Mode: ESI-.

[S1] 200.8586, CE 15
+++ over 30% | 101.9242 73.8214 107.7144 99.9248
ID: Likely inorganic or metal-containing ion. A better scan would help confirm this. tR 10.1 min.

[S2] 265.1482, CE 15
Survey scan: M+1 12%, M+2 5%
+++ over 30% | 265.1477 [C12H25O4S- (precursor)] 96.9607 [HO4S-]
+ up to 10% | 236.9570 161.9497 98.9579 249.0110
ID: Tentative composition C12H25O4S-. Class: Organic sulfuric acids and derivatives. tR 10.5 min.
Ranked candidates for C12H26O4S [M-H]-: Dodecyl sulfate, CCCCCCCCCCCCOS(=O)(=O)O 19%; dodecan-4-yl hydrogen sulfate, CCCCCCCCC(CCC)OS(=O)(=O)O 4%; dodecan-5-yl hydrogen sulfate, CCCCCCCC(CCCC)OS(=O)(=O)O 4%; none of these 73%

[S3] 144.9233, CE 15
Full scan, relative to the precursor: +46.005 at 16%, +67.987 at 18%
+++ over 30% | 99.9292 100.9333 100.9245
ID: Likely inorganic or metal-containing ion. A better scan would help confirm this. tR 9.7 min.

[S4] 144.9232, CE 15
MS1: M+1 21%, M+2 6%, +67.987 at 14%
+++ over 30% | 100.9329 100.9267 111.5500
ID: Likely inorganic or metal-containing ion. A better scan would help confirm this. tR 10.1 min.

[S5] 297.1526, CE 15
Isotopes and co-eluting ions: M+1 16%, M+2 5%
+++ over 30% | 183.0120 [C8H7O3S-] 297.1522 [C16H25O3S- (precursor)]
++ 10 to 30% | 184.0175
+ up to 10% | 119.0490 [C8H7O-] 170.0055 79.9575
ID: Likely formula C16H26O3S ([M-H]-, ion C16H25O3S-). A better scan would help confirm this. tR 10.8 min.

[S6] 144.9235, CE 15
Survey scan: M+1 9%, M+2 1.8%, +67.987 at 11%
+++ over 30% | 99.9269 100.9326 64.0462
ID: Likely metal adduct ion. A better scan would help confirm this. tR 10.5 min.

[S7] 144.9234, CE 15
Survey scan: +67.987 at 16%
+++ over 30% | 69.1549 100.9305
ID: Likely inorganic or metal-containing ion. A better scan would help confirm this. tR 9.8 min.

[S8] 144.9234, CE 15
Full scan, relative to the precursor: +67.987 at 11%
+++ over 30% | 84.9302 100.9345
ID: Likely inorganic or metal-containing ion. A better scan would help confirm this. tR 10.2 min.

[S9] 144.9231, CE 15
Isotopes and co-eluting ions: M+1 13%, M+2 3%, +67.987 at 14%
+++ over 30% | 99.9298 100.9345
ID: Likely inorganic or metal-containing ion. A better scan would help confirm this. tR 10.0 min.

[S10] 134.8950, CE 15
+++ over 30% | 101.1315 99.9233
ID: Likely inorganic or metal-containing ion. A better scan would help confirm this. The spectrum may be mixed. tR 9.6 min.

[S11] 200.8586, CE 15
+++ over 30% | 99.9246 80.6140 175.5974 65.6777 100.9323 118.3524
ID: Likely inorganic or metal-containing ion. tR 10.3 min.

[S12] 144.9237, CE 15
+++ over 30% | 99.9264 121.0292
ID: Likely inorganic or metal-containing ion. A better scan would help confirm this. The spectrum may be mixed. tR 9.6 min.

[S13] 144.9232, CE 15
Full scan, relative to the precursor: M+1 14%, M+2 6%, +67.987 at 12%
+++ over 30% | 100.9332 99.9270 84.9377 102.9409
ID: Likely metal adduct ion. A better scan would help confirm this. tR 10.4 min.

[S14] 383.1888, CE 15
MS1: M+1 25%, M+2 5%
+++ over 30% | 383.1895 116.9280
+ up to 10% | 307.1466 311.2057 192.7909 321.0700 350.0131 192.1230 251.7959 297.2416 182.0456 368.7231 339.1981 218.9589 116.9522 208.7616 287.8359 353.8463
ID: Neutral losses: CO2 to 339.1981. No formula scored well. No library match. tR 10.8 min.

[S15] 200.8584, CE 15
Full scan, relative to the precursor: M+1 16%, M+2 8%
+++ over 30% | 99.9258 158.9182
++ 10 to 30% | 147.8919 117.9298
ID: Likely inorganic or metal-containing ion. A better scan would help confirm this. tR 10.0 min.

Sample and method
Instrument: Waters SYNAPT G2-S
